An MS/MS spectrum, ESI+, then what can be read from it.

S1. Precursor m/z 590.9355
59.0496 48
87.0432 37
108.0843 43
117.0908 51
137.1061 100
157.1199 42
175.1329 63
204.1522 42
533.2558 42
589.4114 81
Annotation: By mass alone: 87.0432 C4H7O2+, 59.0496 C3H7O+. Formula: undetermined. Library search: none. Elutes at 668 s.

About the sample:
MS platform: Xevo G2 Q-Tof
Run type: medium control
Project: Stachybotrys at
Accession: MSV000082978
